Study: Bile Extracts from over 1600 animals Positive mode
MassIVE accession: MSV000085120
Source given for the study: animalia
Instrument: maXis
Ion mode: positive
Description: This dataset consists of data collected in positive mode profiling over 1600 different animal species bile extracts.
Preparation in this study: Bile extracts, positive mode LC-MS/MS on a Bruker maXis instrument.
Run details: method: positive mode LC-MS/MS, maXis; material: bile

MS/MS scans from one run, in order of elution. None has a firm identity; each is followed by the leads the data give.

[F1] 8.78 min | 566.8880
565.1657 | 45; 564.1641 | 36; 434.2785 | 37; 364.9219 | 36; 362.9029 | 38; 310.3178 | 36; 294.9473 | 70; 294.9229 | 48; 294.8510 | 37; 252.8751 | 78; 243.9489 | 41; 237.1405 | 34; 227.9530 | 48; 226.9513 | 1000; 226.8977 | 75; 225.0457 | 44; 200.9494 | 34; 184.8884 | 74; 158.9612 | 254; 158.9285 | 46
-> Likely salt cluster ion: C8O8F12Na5+.

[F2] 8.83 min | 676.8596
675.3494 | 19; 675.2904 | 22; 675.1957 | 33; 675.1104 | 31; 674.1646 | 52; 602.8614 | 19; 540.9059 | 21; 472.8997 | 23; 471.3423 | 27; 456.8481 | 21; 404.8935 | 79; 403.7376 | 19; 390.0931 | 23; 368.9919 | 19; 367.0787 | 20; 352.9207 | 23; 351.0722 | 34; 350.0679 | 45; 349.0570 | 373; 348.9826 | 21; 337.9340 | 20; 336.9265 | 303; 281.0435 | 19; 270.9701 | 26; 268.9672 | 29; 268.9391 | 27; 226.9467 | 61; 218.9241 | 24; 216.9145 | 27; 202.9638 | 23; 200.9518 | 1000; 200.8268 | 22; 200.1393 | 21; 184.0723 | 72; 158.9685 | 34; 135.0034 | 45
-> Likely inorganic or metal-containing ion. A better scan would help confirm this.

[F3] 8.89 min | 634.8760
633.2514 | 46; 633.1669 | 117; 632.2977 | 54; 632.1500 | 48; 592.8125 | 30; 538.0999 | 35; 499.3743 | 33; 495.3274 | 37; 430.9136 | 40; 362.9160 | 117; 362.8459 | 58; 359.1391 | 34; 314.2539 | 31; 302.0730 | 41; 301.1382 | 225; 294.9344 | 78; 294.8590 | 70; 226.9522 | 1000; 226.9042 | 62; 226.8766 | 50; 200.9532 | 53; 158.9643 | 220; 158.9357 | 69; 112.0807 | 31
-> Likely inorganic or metal-containing ion. A better scan would help confirm this.

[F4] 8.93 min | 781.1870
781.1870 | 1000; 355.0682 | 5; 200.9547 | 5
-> Likely siloxane background ion. A better scan would help confirm this.

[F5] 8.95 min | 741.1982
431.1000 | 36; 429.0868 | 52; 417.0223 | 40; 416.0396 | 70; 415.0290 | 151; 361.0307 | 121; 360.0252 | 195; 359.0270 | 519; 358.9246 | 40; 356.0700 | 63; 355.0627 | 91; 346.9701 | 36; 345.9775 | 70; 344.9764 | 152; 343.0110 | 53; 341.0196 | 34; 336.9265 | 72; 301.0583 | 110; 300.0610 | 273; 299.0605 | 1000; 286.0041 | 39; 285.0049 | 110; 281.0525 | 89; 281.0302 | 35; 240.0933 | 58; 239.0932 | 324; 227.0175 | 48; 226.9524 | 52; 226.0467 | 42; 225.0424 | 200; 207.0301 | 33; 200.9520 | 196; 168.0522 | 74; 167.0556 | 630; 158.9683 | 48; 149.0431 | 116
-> Likely siloxane background ion.

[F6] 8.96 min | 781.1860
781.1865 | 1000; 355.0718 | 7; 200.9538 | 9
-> Likely siloxane background ion. A better scan would help confirm this.

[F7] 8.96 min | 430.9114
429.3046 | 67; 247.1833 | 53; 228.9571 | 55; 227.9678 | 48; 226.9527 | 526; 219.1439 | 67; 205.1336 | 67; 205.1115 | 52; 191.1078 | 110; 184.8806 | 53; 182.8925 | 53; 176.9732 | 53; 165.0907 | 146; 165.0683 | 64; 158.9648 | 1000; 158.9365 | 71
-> Likely inorganic or metal-containing ion.

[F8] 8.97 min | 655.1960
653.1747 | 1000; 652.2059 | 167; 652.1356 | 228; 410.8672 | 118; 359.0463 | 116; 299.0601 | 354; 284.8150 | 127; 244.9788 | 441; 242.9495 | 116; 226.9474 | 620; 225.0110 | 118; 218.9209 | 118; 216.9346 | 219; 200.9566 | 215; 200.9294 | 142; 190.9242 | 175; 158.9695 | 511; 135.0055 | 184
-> Ion formula probably C31H36NaO14+. A better scan would help confirm this.

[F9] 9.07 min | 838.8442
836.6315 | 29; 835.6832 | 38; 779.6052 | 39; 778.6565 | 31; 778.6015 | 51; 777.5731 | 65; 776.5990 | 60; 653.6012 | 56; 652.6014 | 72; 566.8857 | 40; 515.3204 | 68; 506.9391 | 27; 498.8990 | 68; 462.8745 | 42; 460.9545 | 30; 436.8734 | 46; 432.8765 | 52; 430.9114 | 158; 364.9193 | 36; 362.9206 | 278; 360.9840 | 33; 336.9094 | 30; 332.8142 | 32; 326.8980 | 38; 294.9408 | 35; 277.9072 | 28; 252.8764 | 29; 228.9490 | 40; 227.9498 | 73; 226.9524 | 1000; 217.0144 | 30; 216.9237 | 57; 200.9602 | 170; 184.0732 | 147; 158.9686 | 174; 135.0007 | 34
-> Likely salt cluster ion: C12H8O20F6Na11+.

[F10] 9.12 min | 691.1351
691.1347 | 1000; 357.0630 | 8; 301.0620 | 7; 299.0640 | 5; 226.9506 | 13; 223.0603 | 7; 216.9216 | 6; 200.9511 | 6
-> Likely inorganic or metal-containing ion. A better scan would help confirm this.

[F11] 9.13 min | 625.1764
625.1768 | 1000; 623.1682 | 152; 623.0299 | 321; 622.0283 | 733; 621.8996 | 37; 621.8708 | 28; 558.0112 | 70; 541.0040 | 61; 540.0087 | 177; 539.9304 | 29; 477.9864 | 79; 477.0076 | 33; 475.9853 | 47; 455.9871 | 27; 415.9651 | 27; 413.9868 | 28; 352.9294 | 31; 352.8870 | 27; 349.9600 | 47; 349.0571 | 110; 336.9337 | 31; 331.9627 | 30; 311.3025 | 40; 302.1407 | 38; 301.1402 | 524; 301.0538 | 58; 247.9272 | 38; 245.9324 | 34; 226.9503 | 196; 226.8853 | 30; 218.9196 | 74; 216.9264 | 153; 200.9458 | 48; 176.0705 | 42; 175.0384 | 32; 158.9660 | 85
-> The ion is C28H33O16+. A better scan would help confirm this. Much of the strong signal is not assigned to this ion.

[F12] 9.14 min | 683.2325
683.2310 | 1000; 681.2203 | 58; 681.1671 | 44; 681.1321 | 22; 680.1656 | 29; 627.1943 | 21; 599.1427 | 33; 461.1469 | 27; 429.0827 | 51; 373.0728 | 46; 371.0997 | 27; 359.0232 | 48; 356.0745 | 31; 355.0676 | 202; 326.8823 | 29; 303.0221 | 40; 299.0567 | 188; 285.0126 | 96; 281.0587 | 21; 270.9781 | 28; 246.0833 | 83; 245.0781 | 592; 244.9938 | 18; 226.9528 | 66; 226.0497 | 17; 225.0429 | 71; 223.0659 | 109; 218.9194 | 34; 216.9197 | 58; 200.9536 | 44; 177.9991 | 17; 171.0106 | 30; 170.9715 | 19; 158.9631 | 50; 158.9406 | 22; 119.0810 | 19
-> Likely siloxane background ion.

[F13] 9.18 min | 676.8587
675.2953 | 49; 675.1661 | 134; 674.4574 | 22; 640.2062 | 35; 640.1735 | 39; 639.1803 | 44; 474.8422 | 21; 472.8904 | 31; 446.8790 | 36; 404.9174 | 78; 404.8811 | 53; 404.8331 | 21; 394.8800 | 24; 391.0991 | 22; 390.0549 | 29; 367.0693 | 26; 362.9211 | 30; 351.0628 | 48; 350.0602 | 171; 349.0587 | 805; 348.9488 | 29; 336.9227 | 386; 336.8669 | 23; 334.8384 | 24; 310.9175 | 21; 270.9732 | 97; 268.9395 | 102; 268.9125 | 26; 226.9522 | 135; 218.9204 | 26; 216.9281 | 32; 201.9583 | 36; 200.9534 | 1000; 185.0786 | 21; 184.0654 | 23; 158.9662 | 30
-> Likely inorganic or metal-containing ion. A better scan would help confirm this.

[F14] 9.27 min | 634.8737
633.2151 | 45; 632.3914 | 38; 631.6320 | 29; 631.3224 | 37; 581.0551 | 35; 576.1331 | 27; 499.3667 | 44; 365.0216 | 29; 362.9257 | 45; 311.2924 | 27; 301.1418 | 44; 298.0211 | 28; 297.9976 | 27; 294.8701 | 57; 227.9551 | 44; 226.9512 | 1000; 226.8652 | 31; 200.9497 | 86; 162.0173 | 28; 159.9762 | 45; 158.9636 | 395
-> Likely inorganic or metal-containing ion.

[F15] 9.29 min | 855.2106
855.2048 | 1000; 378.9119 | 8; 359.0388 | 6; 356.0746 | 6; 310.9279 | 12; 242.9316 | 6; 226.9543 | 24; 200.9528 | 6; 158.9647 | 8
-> Ion formula probably C42H40NaO18+. A better scan would help confirm this.
